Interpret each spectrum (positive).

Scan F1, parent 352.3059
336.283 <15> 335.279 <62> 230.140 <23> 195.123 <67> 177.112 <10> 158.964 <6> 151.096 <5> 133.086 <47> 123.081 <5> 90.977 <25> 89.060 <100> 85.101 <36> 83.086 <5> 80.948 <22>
C18H42NO5+; most likely C18H38O5 as [M+NH4]+. No structure assigned. Likely class: Organooxygen compounds. A better scan would help confirm this. RT = 2.2 min.
Possible structures for C18H38O5 [M+NH4]+ (probability): 0.30 2-[2-[2-(2-decoxyethoxy)ethoxy]ethoxy]ethanol, CCCCCCCCCCOCCOCCOCCOCCO | 0.04 2-[2-[2-[2-(8-methylnonoxy)ethoxy]ethoxy]ethoxy]ethanol, CC(C)CCCCCCCOCCOCCOCCOCCO | 0.66 something else

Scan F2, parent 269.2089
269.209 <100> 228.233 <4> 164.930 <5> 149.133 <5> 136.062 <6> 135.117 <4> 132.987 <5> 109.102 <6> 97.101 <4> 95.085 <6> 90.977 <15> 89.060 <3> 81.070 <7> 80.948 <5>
By mass alone: 89.060 C4H9O2+. Often a marker: 89.060 (polyethylene glycol unit); isomers are possible. RT = 2.3 min

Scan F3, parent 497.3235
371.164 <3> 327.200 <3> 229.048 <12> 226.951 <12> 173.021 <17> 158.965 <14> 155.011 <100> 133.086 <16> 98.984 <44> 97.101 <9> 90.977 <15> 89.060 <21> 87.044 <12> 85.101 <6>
Tentative formulas, best first: C24H50O8P+ 0.27. By mass alone: 97.101 C7H13+, 89.060 C4H9O2+, 87.044 C4H7O2+, 85.101 C6H13+. Often a marker: 89.060 (polyethylene glycol unit); isomers are possible. RT = 2.3 min

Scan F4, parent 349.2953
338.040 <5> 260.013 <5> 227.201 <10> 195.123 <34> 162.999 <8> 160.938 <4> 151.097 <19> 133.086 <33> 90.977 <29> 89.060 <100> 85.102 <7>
C19H41O5+; most likely C19H40O5 as [M+H]+. No structure assigned. A better scan would help confirm this. RT = 2.4 min.
Possible structures for C19H40O5 [M+H]+ (probability): 0.30 2-[2-[2-(2-undecoxyethoxy)ethoxy]ethoxy]ethanol, CCCCCCCCCCCOCCOCCOCCOCCO | 0.04 2-[2-[2-[2-(3-methyldecoxy)ethoxy]ethoxy]ethoxy]ethanol, CCCCCCCC(C)CCOCCOCCOCCOCCO | 0.04 2-[2-[2-[2-(2-methyldecoxy)ethoxy]ethoxy]ethoxy]ethanol, CCCCCCCCC(C)COCCOCCOCCOCCO | 0.03 2-[2-[2-[2-(9-methyldecoxy)ethoxy]ethoxy]ethoxy]ethanol, CC(C)CCCCCCCCOCCOCCOCCOCCO | 0.59 something else

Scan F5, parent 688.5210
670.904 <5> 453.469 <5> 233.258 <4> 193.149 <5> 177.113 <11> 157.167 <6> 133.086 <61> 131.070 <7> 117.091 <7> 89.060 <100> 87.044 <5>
C34H74NO12+; most likely C34H70O12 as [M+NH4]+. No structure assigned. Likely class: Organooxygen compounds. RT = 2.5 min.
Possible structures for C34H70O12 [M+NH4]+ (probability): 0.36 CCCCCCCCCCCCOCCOCCOCCOCCOCCOCCOCCOCCOCCOCCOCCO | 0.04 CCCCCCCCCCC(C)OCCOCCOCCOCCOCCOCCOCCOCCOCCOCCOCCO (in silico) | 0.60 something else

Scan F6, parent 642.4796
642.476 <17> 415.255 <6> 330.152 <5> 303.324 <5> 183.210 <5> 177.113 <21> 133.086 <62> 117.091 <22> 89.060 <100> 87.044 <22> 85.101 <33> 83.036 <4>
C32H68NO11+; most likely C32H64O11 as [M+NH4]+. No structure assigned. RT = 2.6 min.
Possible structures (probability): 0.28 CCCCCCCCCCCCOCCOCCOCCOCCOCCOCCOCCOCCOCCC(=O)OC as [M+NH4]+ | 0.19 CCCCCCCCCCCCOCCOCCOCCOCCOCCOCCOCCOCCOCCOC(C)=O as [M+NH4]+ | 0.06 CCCCCCCCCCOCCOCCOCCOCCOCCOCCOCCOCCOCCOCCOCCN as [M+H]+ | 0.04 CCCCCCCCCCCCCC(=O)OCCOCCOCCOCCOCCOCCOCCOCCOCCO as [M+NH4]+ | 0.43 something else

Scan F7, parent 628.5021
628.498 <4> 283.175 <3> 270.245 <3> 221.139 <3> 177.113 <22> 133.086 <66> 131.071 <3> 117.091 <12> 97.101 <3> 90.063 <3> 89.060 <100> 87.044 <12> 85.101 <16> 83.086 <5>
[M+NH4]+ of C32H66O10; a weak lead is CCCCCCCCCCCCCCOCCOCCOCCOCCOCCOCCOCCOCCOCCO or something close to it. Likely class: Organooxygen compounds. RT = 2.7 min.
Possible structures for C32H66O10 [M+NH4]+ (probability): 0.63 CCCCCCCCCCCCCCOCCOCCOCCOCCOCCOCCOCCOCCOCCO | 0.37 something else

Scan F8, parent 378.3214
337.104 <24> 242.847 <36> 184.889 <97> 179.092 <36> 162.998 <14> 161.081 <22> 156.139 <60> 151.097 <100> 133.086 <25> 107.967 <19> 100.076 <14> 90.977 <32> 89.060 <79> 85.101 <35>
Fragment formulas: 179.092 C7H15O5+, 156.139 C9H18NO+, 151.097 C6H15O4+, 85.101 C6H13+. Best ion formula, uncertain: C20H44NO5+. RT = 2.8 min

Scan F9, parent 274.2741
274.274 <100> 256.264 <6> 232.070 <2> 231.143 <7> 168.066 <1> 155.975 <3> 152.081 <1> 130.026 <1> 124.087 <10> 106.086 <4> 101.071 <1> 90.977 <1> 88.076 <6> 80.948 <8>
Composition C16H36NO2+; not identified further. RT = 2.9 min

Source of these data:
Mass spectrometer: Q Exactive
Study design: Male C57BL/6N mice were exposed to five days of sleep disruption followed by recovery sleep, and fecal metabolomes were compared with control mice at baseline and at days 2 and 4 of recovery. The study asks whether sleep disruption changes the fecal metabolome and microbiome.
Method: C18 UHPLC, Q Exactive, positive mode
Run type: blank
Data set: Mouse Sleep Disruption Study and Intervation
